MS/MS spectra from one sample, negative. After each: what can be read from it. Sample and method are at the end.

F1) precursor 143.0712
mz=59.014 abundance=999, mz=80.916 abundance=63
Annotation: Best ion formula, uncertain: C7H11O3-. Estimated probability 0.70. The spectrum may be mixed. tR 12.2 min. Collision energy 35.

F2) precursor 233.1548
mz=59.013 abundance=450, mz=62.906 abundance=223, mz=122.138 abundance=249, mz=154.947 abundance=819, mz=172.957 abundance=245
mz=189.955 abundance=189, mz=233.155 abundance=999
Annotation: Best ion formula, uncertain: C15H21O2-. A better scan would help confirm this. Some main peaks are unassigned, so the spectrum may be mixed. tR 12.2 min. Collision energy 35.

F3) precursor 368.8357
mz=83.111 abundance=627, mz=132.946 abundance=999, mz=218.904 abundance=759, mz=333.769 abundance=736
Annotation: Likely inorganic or metal-containing ion. Estimated probability 0.65. tR 12.2 min. Collision energy 35.

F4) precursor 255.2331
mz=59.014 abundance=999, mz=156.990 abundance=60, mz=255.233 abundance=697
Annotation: C16H31O2-; most likely C16H32O2 as [M-H]-. No structure assigned. Estimated probability 0.86. tR 12.2 min. Collision energy 35.
Ranked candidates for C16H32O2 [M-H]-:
- Tetradecyl acetate, CCCCCCCCCCCCCCOC(C)=O 13%
- tetradecan-2-yl acetate, CCCCCCCCCCCCC(C)OC(C)=O 4%
- tetradecan-7-yl acetate, CCCCCCCC(CCCCCC)OC(C)=O 3%
- none of these 80%

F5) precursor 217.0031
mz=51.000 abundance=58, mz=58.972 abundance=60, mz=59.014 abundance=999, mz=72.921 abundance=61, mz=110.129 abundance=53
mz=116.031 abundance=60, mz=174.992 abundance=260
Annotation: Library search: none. Formula: undetermined. Mass differences fit C2H2O to 174.992. tR 12.2 min. Collision energy 35.

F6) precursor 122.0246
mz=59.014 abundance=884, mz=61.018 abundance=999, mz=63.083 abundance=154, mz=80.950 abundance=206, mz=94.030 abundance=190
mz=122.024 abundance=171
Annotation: Best ion formula, uncertain: C6H4NO2-. tR 12.2 min. Collision energy 35.

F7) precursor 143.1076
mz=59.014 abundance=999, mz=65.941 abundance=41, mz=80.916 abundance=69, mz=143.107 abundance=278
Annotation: C8H15O2-; most likely C8H16O2 as [M-H]-. No structure assigned. Estimated probability 0.75. tR 12.2 min. Collision energy 35.
Ranked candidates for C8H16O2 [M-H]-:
- Hexyl acetate, CCCCCCOC(C)=O 37%
- ethyl hexanoate, CCCCCC(=O)OCC 12%
- Isobutyl butyrate, CCCC(=O)OCC(C)C 4%
- Ethyl 2-ethylbutanoate, CCOC(=O)C(CC)CC 4%
- 2-Ethylbutyl acetate, CCC(CC)COC(C)=O 3%
- none of these 40%

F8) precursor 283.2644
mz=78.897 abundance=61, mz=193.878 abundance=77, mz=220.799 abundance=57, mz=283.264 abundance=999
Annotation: Best ion formula, uncertain: C18H35O2-. tR 12.2 min. Collision energy 35.

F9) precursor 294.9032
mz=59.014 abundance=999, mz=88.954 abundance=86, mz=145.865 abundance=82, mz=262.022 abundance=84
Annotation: Reads as salt cluster ion (C4H6O8ClK2-). A better scan would help confirm this. Estimated probability 0.93. tR 12.3 min. Collision energy 35.

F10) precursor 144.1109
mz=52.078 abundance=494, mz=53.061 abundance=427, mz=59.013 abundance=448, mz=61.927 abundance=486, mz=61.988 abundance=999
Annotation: Best ion formula, uncertain: C8H15O2-. What was isolated is the M+1 isotope of that ion. tR 12.3 min. Collision energy 35.

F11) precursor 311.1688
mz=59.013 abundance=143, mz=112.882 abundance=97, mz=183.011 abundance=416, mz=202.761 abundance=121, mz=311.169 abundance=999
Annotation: Main product ions: 183.011 C8H7O3S-, 59.013 C2H3O2-. C17H27O3S-; most likely C17H28O3S as [M-H]-. No structure assigned. Estimated probability 0.76. The spectrum may be mixed. tR 12.3 min. Collision energy 35.
Ranked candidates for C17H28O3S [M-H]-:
- 4-undecan-3-ylbenzenesulfonic acid, CCCCCCCCC(CC)c1ccc(S(=O)(=O)O)cc1 9%
- 4-undecylbenzenesulfonic acid, CCCCCCCCCCCc1ccc(S(=O)(=O)O)cc1 6%
- C11-LAS, CCCCCCC(CCCC)c1ccc(S(=O)(=O)O)cc1 4%
- none of these 81%

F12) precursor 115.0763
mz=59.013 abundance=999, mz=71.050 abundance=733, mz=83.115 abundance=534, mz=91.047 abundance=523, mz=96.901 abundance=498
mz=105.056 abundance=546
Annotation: Main product ions: 71.050 C4H7O-, 59.013 C2H3O2-. Best ion formula, uncertain: C6H11O2-. Some main peaks are unassigned, so the spectrum may be mixed. The spectrum may be mixed. tR 12.3 min. Collision energy 35.

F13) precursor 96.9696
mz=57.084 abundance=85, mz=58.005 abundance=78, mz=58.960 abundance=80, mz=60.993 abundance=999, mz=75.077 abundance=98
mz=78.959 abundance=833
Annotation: CH2ClO3-; most likely CH3ClO3 as [M-H]-. No structure assigned. A better scan would help confirm this. Estimated probability 0.78. tR 12.3 min. Collision energy 35.
Ranked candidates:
- chloromethanetriol, OC(O)(O)Cl as [M-H]- 19%
- Carbonic acid, O=C(O)O as [M+Cl]- 4%
- none of these 77%

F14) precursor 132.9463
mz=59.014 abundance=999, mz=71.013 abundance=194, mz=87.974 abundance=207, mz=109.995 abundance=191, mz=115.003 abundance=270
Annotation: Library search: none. Formula: undetermined. tR 12.3 min. Collision energy 35.

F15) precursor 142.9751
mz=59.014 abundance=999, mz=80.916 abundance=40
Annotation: Best ion formula, uncertain: C2H4ClO5-. Another ion of the same compound would help confirm this. Estimated probability 0.72. The spectrum may be mixed. tR 12.3 min. Collision energy 35.

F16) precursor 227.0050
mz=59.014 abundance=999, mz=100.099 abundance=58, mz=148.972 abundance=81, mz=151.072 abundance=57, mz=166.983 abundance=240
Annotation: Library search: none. Tentative formulas, best first: C8H8N2O2PS- (score 0.11, explains 66%). Mass differences fit C2H4O2 to 166.983. tR 12.3 min. Collision energy 35.

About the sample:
Organism or sample type: Vibrio cholerae
MS platform: Thermo Fusion Orbitrap
Study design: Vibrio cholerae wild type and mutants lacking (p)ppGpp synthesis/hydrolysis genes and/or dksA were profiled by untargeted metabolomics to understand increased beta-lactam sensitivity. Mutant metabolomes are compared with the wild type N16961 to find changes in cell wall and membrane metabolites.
Method: hilic neg
Material: bacterial cells
Strain: N16961 background
Sample: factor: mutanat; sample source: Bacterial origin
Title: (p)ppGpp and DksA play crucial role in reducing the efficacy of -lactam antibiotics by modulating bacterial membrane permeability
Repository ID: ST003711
